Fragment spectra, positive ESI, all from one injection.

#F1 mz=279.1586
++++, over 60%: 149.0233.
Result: Tentatively Dibutyl phthalate, CCCCOC(=O)c1ccccc1C(=O)OCCCC or a related isomer (C16H22O4, [M+H]+). Class: Benzene and substituted derivatives. Retention 358 s.
Annotated peaks: 149.0233 = C8H5O3+ loss of C8H18O
Ranked candidates for C16H22O4 [M+H]+: Dibutyl phthalate, CCCCOC(=O)c1ccccc1C(=O)OCCCC (0.52) | Diisobutyl phthalate, CC(C)COC(=O)c1ccccc1C(=O)OCC(C)C (0.07) | MEHP, CCCCC(CC)COC(=O)c1ccccc1C(=O)O (0.05) | other (0.36)

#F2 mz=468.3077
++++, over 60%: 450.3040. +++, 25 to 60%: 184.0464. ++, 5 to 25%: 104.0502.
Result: Ion formula C22H47NO7P+; adduct and structure open. This scan alone may not settle the call. Retention 381 s.

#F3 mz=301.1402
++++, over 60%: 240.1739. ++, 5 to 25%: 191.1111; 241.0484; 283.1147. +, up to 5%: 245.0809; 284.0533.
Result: Ion formula C16H22NaO4+; adduct and structure open. This ion alone may not settle the call. Much of the strong signal is not assigned to this ion. Retention 384 s.

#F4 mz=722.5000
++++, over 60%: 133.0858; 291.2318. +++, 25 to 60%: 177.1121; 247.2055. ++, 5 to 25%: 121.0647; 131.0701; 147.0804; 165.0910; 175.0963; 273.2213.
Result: Tentatively CCCCCCCCCc1ccc(OCCOCCOCCOCCOCCOCCOCCOCCOCCOCCOCCO)cc1 or a related isomer (C37H68O12, [M+NH4]+). Class: Phenol ethers. Retention 384 s.
Annotated peaks: 291.2318 = C19H31O2+ | 273.2213 = C19H29O+ | 247.2055 = C17H27O+ | 177.1121 = C8H17O4+ | 175.0963 = C8H15O4+ | 165.0910 = C10H13O2+ | 147.0804 = C10H11O+ | 133.0858 = C6H13O3+ | 131.0701 = C6H11O3+ | 121.0647 = C8H9O+
Ranked candidates for C37H68O12 [M+NH4]+: CCCCCCCCCc1ccc(OCCOCCOCCOCCOCCOCCOCCOCCOCCOCCOCCO)cc1 (0.39) | CCCCCCC(C)(C)c1ccc(OCCOCCOCCOCCOCCOCCOCCOCCOCCOCCOCCO)cc1 (0.05) | CCC(C)CCC(CC)c1ccc(OCCOCCOCCOCCOCCOCCOCCOCCOCCOCCOCCO)cc1 (0.05) | CCCCCC(C)(CC)c1ccc(OCCOCCOCCOCCOCCOCCOCCOCCOCCOCCOCCO)cc1 (0.04) | other (0.47)

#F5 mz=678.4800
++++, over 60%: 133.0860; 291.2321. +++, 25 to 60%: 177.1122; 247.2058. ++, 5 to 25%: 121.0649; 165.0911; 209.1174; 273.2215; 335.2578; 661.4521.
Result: Tentatively CCCCCCCCCc1ccc(OCCOCCOCCOCCOCCOCCOCCOCCOCCOCCO)cc1 or a related isomer (C35H64O11, [M+NH4]+). Class: Phenol ethers. Retention 386 s.
Annotated peaks: 661.4521 = C35H65O11+ loss of NH3 | 335.2578 = C21H35O3+ | 291.2321 = C19H31O2+ | 273.2215 = C19H29O+ | 247.2058 = C17H27O+ | 209.1174 = C12H17O3+ | 177.1122 = C8H17O4+ | 165.0911 = C10H13O2+ | 133.0860 = C6H13O3+ | 121.0649 = C8H9O+
Ranked candidates for C35H64O11 [M+NH4]+: CCCCCCCCCc1ccc(OCCOCCOCCOCCOCCOCCOCCOCCOCCOCCO)cc1 (0.34) | CC(C)CC(C)CC(C)c1ccc(OCCOCCOCCOCCOCCOCCOCCOCCOCCOCCO)cc1 (0.06) | CCC(C)CCC(CC)c1ccc(OCCOCCOCCOCCOCCOCCOCCOCCOCCOCCO)cc1 (0.06) | CCCCCCC(C)(C)c1ccc(OCCOCCOCCOCCOCCOCCOCCOCCOCCOCCO)cc1 (0.04) | CC(C)CCCCCCc1ccc(OCCOCCOCCOCCOCCOCCOCCOCCOCCOCCO)cc1 (0.03) | other (0.47)

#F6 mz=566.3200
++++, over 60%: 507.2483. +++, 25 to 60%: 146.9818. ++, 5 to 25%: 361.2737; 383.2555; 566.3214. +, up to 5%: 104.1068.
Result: Probably LPC 20:4, C28H50NO7P, as [M+Na]+. Retention 389 s.
Annotated peaks: 566.3214 = precursor | 507.2483 = C25H41NaO7P+ loss of C3H9N | 361.2737 = C23H37O3+ | 146.9818 = C2H5NaO4P+ | 104.1068 = C5H14NO+

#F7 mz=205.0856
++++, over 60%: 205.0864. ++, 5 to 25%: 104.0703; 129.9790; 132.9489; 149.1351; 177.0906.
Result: Ion formula C12H13O3+; adduct and structure open. This scan alone may not settle the call. Retention 392 s.

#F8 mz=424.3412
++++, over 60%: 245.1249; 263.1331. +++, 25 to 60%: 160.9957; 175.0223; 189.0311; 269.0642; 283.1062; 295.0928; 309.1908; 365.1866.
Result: Tentative composition C25H46NO4+. Retention 396 s.

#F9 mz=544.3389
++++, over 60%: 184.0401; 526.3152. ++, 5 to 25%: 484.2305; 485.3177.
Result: Tentative composition C28H51NO7P+. This scan alone may not settle the call. Much of the strong signal is not assigned to this ion. Retention 397 s.

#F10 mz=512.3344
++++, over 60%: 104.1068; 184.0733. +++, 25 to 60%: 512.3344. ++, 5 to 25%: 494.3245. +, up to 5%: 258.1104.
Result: A weak lead: LPC 16:0;O, C24H50NO8P, [M+H]+. Retention 400 s.
Annotated peaks: 512.3344 = precursor | 494.3245 = C24H49NO7P+ loss of H2O | 258.1104 = C8H21NO6P+ | 184.0733 = C5H15NO4P+ | 104.1068 = C5H14NO+

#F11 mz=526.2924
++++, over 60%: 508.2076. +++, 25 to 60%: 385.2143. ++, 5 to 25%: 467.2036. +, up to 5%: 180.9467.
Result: Tentative composition C30H36N7O2+. This scan alone may not settle the call. Much of the strong signal is not assigned to this ion. Retention 401 s.

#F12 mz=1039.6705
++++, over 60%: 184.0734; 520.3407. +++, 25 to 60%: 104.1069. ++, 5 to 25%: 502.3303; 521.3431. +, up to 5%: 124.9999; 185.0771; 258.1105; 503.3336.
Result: Tentative composition C52H101N2O14P2+. Class: Glycerophospholipids. Retention 410 s.
Annotated peaks: 184.0734 = C5H15NO4P+ | 104.1069 = C5H14NO+

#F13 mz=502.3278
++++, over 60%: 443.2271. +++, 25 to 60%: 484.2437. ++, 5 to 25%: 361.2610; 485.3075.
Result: Tentative composition C26H49NO6P+. This scan alone may not settle the call. Retention 412 s.

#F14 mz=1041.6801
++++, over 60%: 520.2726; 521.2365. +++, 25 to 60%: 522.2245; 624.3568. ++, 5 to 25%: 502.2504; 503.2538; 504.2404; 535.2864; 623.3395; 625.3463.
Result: Tentative composition C52H101N2O14P2+. The selected precursor is its M+2 isotope peak. Retention 412 s.

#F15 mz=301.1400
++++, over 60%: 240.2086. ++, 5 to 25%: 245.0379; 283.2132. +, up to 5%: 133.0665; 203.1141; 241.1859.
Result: Ion formula C16H22NaO4+; adduct and structure open. This ion alone may not settle the call. Retention 416 s.

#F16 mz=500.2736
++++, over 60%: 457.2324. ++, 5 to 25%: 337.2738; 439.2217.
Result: A weak lead: LPE 18:2, C23H44NO7P, [M+Na]+. Retention 422 s.
Annotated peaks: 457.2324 = C21H39NaO7P+ loss of C2H5N | 439.2217 = C21H37NaO6P+ loss of C2H7NO | 337.2738 = C21H37O3+ loss of C2H7NNaO4P

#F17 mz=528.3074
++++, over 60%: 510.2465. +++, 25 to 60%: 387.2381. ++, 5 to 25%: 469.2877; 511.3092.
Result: Tentative composition C27H47NO7P+. This scan alone may not settle the call. Much of the strong signal is not assigned to this ion. Retention 429 s.

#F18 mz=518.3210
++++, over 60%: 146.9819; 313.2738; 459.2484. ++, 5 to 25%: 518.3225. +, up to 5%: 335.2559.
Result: A weak lead: LPC 16:0, C24H50NO7P, [M+Na]+. Retention 433 s.
Annotated peaks: 518.3225 = precursor | 459.2484 = C21H41NaO7P+ loss of C3H9N | 313.2738 = C19H37O3+ | 146.9819 = C2H5NaO4P+

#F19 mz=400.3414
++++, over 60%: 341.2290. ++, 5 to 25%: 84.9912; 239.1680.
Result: Ion formula C23H46NO4+; adduct and structure open. This scan alone may not settle the call. Much of the strong signal is not assigned to this ion. Retention 436 s.

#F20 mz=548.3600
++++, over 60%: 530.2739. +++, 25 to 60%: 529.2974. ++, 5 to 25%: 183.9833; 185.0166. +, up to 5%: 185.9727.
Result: Tentative composition C28H53NO7P+. The selected precursor is its M+2 isotope peak. Retention 438 s.

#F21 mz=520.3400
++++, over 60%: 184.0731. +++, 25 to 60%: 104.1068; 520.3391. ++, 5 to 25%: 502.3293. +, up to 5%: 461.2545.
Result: Likely formula C26H50NO7P ([M+H]+, ion C26H51NO7P+). Class: Glycerophospholipids. Retention 443 s.
Annotated peaks: 520.3391 = precursor | 502.3293 = C26H49NO6P+ loss of H2O | 184.0731 = C5H15NO4P+ | 104.1068 = C5H14NO+

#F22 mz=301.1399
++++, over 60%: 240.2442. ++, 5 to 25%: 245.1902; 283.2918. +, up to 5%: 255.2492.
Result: Tentative composition C16H22NaO4+. This ion alone may not settle the call. Retention 444 s.

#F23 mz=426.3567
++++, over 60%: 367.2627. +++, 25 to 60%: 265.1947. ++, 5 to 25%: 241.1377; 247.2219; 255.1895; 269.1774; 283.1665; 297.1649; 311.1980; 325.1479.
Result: Tentative composition C25H48NO4+. This scan alone may not settle the call. Much of the strong signal is not assigned to this ion. Retention 447 s.

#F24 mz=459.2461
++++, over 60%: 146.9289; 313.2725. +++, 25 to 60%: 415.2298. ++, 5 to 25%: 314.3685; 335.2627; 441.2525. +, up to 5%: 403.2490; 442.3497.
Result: Tentative composition C21H41NaO7P+. This scan alone may not settle the call. Retention 456 s.

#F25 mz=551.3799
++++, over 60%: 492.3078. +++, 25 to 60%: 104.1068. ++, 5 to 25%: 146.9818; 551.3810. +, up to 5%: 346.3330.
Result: Precursor loses C3H9N to 492.3078. Small ions: 104.1068 C5H14NO+. Commonly read as 104.1068 (choline), though other structures fit. Retention 462 s.

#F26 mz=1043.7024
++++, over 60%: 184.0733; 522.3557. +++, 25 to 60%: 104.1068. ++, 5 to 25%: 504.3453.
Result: Ion formula C52H105N2O14P2+; adduct and structure open. Class: Glycerophospholipids. Retention 466 s.
Annotated peaks: 184.0733 = C5H15NO4P+ | 104.1068 = C5H14NO+

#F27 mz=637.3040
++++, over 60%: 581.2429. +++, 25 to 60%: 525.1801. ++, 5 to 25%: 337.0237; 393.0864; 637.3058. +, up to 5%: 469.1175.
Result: Tentative composition C33H51O8P2+. This ion alone may not settle the call. Retention 472 s.
Annotated peaks: 637.3058 = precursor | 581.2429 = C29H43O8P2+ loss of C4H8 | 525.1801 = C25H35O8P2+ loss of C8H16 | 393.0864 = C15H23O8P2+ | 337.0237 = C11H15O8P2+

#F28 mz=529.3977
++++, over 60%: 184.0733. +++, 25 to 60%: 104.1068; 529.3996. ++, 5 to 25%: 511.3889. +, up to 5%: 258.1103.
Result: Precursor loses H2O to 511.3889. Formula candidates: C32H53N2O4+, score 0.78. If right, neutral C32H52N2O4, [M+H]+. If C32H53N2O4+: main product ions: 511.3889 C32H51N2O3+, 104.1068 C5H14NO+. Retention 472 s.

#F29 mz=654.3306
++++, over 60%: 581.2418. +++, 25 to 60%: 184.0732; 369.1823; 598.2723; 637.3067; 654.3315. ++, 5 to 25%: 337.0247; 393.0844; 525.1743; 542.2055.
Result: Tentative composition C33H54NO8P2+. This scan alone may not settle the call. Retention 473 s.
Annotated peaks: 654.3315 = precursor | 637.3067 = C33H51O8P2+ loss of NH3 | 581.2418 = C29H43O8P2+ loss of C4H11N | 542.2055 = C25H38NO8P2+ loss of C8H16 | 369.1823 = C19H30O5P+ | 337.0247 = C18H10O5P+ | 184.0732 = C5H15NO4P+

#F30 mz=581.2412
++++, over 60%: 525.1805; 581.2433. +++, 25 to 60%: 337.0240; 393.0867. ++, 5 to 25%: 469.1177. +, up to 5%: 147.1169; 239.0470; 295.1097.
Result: Precursor loses C4H8 to 525.1805. Small ions: 147.1169 C11H15+. Formula candidates: C29H43O8P2+, score 0.27. Retention 476 s.

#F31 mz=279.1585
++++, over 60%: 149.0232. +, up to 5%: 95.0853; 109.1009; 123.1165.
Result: Tentatively Dibutyl phthalate, CCCCOC(=O)c1ccccc1C(=O)OCCCC or a related isomer (C16H22O4, [M+H]+). Class: Benzene and substituted derivatives. Retention 479 s.
Annotated peaks: 149.0232 = C8H5O3+ loss of C8H18O | 123.1165 = C9H15+ loss of C7H8O4 | 95.0853 = C7H11+ loss of C9H12O4
Ranked candidates for C16H22O4 [M+H]+: Dibutyl phthalate, CCCCOC(=O)c1ccccc1C(=O)OCCCC (0.51) | Diisobutyl phthalate, CC(C)COC(=O)c1ccccc1C(=O)OCC(C)C (0.07) | MEHP, CCCCC(CC)COC(=O)c1ccccc1C(=O)O (0.05) | other (0.37)

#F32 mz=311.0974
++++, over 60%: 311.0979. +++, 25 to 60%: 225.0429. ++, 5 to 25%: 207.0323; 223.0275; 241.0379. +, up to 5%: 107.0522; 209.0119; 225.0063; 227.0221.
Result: Reads as siloxane background ion. Retention 491 s.

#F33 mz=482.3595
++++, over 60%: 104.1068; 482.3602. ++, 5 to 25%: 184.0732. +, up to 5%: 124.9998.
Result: Probably LPC O-16:0, C24H52NO6P, as [M+H]+. Retention 493 s.
Annotated peaks: 482.3602 = precursor | 184.0732 = C5H15NO4P+ | 104.1068 = C5H14NO+

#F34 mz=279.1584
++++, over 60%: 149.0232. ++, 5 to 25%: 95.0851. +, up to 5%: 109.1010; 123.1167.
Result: Tentatively Dibutyl phthalate, CCCCOC(=O)c1ccccc1C(=O)OCCCC or a related isomer (C16H22O4, [M+H]+). Class: Benzene and substituted derivatives. Retention 499 s.
Annotated peaks: 149.0232 = C8H5O3+ loss of C8H18O | 109.1010 = C8H13+ loss of C8H10O4 | 95.0851 = C7H11+ loss of C9H12O4
Ranked candidates for C16H22O4 [M+H]+: Dibutyl phthalate, CCCCOC(=O)c1ccccc1C(=O)OCCCC (0.52) | Diisobutyl phthalate, CC(C)COC(=O)c1ccccc1C(=O)OCC(C)C (0.07) | MEHP, CCCCC(CC)COC(=O)c1ccccc1C(=O)O (0.05) | other (0.36)

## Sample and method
MS platform: LTQ Velos ETD
This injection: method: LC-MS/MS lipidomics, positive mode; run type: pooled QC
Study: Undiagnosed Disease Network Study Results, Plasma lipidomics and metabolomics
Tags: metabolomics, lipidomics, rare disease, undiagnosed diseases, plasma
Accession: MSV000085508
